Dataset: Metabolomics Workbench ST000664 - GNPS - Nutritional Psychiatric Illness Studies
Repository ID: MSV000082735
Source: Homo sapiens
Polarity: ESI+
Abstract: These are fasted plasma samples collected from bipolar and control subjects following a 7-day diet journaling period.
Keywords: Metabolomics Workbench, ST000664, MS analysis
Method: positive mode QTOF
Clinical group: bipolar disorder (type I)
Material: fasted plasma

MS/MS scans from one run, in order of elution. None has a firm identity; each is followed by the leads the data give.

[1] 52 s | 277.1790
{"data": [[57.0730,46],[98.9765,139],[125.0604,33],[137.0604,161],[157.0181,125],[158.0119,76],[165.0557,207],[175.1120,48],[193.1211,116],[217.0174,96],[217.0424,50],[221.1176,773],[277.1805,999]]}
Likely formula C17H24O3 ([M+H]+, ion C17H25O3+).
Peak formulas, by exact mass: 277.1805 precursor | 221.1176 C13H17O3+ | 175.1120 C12H15O+ | 165.0557 C9H9O3+ | 137.0604 C8H9O2+ | 125.0604 C7H9O2+

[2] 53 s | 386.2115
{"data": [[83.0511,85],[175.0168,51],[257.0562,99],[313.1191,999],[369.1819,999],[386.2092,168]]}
Ion formula probably C19H33NO5P+.
Peak formulas, by exact mass: 386.2092 precursor | 369.1819 C19H30O5P+ | 313.1191 C15H22O5P+ | 175.0168 C6H8O4P+

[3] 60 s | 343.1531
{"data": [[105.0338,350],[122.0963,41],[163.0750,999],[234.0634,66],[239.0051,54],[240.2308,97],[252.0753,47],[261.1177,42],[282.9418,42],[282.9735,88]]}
[M+H]+ of C20H22O5; best candidate, uncertain: Di(propylene glycol) dibenzoate, CC(COCC(C)OC(=O)c1ccccc1)OC(=O)c1ccccc1. This scan alone may not settle the call.
Possible structures for C20H22O5 [M+H]+ (probability): 57% Di(propylene glycol) dibenzoate, CC(COCC(C)OC(=O)c1ccccc1)OC(=O)c1ccccc1 | 10% 2-(2-benzoyloxypropoxy)propyl benzoate, CC(COC(=O)c1ccccc1)OCC(C)OC(=O)c1ccccc1 | 9% 3-(3-benzoyloxypropoxy)propyl benzoate, O=C(OCCCOCCCOC(=O)c1ccccc1)c1ccccc1 | 8% 2-(1-benzoyloxypropan-2-yloxy)propyl benzoate, CC(COC(=O)c1ccccc1)OC(C)COC(=O)c1ccccc1 | 16% none of these
Peak formulas, by exact mass: 163.0750 C10H11O2+ | 105.0338 C7H5O+

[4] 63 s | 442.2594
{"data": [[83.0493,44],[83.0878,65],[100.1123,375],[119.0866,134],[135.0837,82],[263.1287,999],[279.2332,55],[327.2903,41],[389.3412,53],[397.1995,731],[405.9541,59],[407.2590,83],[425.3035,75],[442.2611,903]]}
Fragments with one fitting formula: 119.0866 C9H11+, 100.1123 C6H14N+. Formula candidates: C26H36NO5+ 0.23. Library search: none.

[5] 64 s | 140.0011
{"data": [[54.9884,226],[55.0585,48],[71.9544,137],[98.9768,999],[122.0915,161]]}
Likely inorganic or metal-containing ion.

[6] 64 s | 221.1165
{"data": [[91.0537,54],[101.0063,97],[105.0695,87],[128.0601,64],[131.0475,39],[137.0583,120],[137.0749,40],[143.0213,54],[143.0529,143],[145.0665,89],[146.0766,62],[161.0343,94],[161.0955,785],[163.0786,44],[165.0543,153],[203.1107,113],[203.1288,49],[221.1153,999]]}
Precursor loses C4H8 to 165.0543, C2H4O2 to 161.0955. Formula candidates: C13H17O3+ 0.39. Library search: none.

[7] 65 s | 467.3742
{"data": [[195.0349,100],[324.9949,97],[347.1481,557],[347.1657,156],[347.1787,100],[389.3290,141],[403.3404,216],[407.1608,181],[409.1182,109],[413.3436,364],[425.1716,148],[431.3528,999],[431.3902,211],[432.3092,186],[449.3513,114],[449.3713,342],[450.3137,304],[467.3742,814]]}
Ion formula probably C28H51O5+. This scan alone may not settle the call.

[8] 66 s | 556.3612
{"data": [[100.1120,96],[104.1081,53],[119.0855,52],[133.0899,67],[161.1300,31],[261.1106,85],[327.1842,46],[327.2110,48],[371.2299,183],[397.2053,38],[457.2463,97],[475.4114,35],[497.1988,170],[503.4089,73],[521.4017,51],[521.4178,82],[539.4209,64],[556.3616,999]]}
Ion formula probably C33H50NO6+. The call may need more than this one scan.

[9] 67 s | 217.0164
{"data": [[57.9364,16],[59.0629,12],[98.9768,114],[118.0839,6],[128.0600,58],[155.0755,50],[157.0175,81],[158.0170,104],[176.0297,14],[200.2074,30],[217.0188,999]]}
Probably not a sample metabolite as such: iron adduct ion, FeC10H11NO+.

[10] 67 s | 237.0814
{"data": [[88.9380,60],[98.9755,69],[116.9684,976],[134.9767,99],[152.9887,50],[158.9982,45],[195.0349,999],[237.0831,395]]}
Probably not a sample metabolite as such: calcium adduct ion, CaC8H21O3S+.

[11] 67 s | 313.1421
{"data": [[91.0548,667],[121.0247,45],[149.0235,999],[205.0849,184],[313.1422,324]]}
Likely Benzyl butyl phthalate, CCCCOC(=O)c1ccccc1C(=O)OCc1ccccc1 or a close isomer (C19H20O4, [M+H]+).
Possible structures for C19H20O4 [M+H]+ (probability): 46% Benzyl butyl phthalate, CCCCOC(=O)c1ccccc1C(=O)OCc1ccccc1 | 54% none of these
Peak formulas, by exact mass: 313.1422 precursor | 149.0235 C8H5O3+ | 91.0548 C7H7+

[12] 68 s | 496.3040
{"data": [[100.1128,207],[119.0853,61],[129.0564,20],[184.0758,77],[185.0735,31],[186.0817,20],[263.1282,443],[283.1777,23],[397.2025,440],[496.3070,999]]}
Fragments with one fitting formula: 119.0853 C9H11+, 100.1128 C6H14N+. Formula candidates: C23H47NO8P+ 0.15. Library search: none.

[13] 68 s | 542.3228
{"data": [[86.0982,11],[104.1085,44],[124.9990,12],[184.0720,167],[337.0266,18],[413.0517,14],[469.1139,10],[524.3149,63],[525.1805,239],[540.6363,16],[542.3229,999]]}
The ion is C28H49NO7P+. This scan alone may not settle the call.

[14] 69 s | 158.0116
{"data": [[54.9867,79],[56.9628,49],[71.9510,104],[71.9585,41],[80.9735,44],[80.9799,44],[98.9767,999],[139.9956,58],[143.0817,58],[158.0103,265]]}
Likely inorganic or metal-containing ion.

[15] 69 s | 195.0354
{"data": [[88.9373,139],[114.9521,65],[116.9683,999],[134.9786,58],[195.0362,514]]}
Likely inorganic or metal-containing ion.

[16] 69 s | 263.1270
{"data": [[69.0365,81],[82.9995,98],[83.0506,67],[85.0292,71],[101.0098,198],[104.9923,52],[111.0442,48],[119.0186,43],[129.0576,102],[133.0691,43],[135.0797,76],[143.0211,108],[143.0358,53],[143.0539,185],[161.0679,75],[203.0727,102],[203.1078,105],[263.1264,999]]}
Precursor loses C2H4O2 to 203.1078. Fragments with one fitting formula: 85.0292 C4H5O2+. No formula scored well. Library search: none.

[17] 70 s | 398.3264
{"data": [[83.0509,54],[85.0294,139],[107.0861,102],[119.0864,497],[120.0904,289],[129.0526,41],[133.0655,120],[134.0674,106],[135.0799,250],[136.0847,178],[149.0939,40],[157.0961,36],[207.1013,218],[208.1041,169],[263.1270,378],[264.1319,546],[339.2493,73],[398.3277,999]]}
Ion formula probably C23H44NO4+.

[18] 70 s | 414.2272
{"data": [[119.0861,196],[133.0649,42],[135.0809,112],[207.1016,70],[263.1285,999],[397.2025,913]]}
Likely formula C24H28O5 ([M+NH4]+, ion C24H32NO5+).
Peak formulas, by exact mass: 397.2025 C24H29O5+ | 263.1285 C15H19O4+ | 207.1016 C12H15O3+ | 135.0809 C9H11O+ | 133.0649 C9H9O+ | 119.0861 C9H11+

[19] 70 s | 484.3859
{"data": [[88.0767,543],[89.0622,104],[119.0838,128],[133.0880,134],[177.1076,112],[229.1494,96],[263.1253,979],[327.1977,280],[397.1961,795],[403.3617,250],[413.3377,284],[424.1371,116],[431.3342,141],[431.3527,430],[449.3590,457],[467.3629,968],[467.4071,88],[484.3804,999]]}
Precursor loses NH3 to 467.3629. Fragments with one fitting formula: 88.0767 C4H10NO+. No formula scored well. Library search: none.

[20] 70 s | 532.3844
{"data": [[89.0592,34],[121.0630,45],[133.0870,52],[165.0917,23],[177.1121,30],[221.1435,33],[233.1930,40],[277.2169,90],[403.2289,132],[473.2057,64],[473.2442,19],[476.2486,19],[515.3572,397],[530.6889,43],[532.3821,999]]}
Likely CC(C)(C)CC(C)(C)c1ccc(OCCOCCOCCOCCOCCOCCOCCO)cc1 (C28H50O8, [M+NH4]+). Class: Benzene and substituted derivatives.
Possible structures for C28H50O8 [M+NH4]+ (probability): 72% CC(C)(C)CC(C)(C)c1ccc(OCCOCCOCCOCCOCCOCCOCCO)cc1 | 3% CCCCCC(C)(C)c1ccc(OCCOCCOCCOCCOCCOCCOCCO)cc1 | 25% none of these
Peak formulas, by exact mass: 532.3821 precursor | 515.3572 C28H51O8+ | 277.2169 C18H29O2+ (piece *CCOCCOc1ccc(C(C)(C)CC(C)(C)C)cc1) | 165.0917 C10H13O2+

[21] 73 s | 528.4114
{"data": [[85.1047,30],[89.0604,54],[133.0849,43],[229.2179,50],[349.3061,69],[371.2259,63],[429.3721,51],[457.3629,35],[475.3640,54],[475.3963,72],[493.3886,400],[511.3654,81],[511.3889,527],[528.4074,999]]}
Precursor loses NH3 to 511.3889. Fragments with one fitting formula: 89.0604 C4H9O2+. No formula scored well. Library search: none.

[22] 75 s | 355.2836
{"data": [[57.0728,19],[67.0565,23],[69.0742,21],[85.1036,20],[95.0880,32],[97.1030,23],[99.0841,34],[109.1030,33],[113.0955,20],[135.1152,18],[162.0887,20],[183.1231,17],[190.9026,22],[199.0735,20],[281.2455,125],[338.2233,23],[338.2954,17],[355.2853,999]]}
The ion is C21H39O4+.

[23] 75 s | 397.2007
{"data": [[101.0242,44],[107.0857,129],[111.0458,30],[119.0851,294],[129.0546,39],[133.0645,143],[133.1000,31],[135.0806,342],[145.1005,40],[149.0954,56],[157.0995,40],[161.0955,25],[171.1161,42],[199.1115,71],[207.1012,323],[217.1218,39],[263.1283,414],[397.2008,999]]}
Ion formula probably C24H29O5+.
Possible structures for C24H30O6 [M+H-H2O]+ (probability): 10% Dimethyldibenzylidene sorbitol, Cc1ccc(C2OC3COC(c4ccc(C)c(C)c4)OC3C(C(O)CO)O2)cc1C | 3% Cc1cc(C)cc(C2OC3COC(c4cc(C)cc(C)c4)OC3C(C(O)CO)O2)c1 | 87% none of these
Peak formulas, by exact mass: 397.2008 precursor | 263.1283 C15H19O4+ | 217.1218 C14H17O2+ | 207.1012 C12H15O3+ | 199.1115 C14H15O+ | 161.0955 C11H13O+ | 145.1005 C11H13+ | 135.0806 C9H11O+ | 133.0645 C9H9O+ | 129.0546 C6H9O3+ | 119.0851 C9H11+ | 107.0857 C8H11+ | 101.0242 C4H5O3+

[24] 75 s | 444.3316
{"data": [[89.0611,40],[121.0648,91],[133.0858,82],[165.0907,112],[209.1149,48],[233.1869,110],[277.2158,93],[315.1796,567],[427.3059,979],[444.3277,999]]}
Precursor loses NH3 to 427.3059. Formula candidates: C24H46NO6+ 0.88. If right, neutral C24H42O6, [M+NH4]+. Assuming C24H46NO6+: peaks explained: 427.3059 C24H43O6+, 315.1796 C16H27O6+, 165.0907 C10H13O2+, 121.0648 C8H9O+. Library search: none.

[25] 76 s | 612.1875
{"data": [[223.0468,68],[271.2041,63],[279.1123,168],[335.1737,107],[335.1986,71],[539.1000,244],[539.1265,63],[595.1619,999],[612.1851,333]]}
Precursor loses NH3 to 595.1619. Formula candidates: C22H34N3O17+ 0.61. Assuming C22H34N3O17+: assigned ions: 595.1619 C22H31N2O17+, 539.1265 C20H27O17+, 539.1000 C18H23N2O17+, 335.1986 C18H27N2O4+, 279.1123 C17H15N2O2+, 271.2041 C14H27N2O3+, 223.0468 C7H11O8+. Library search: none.
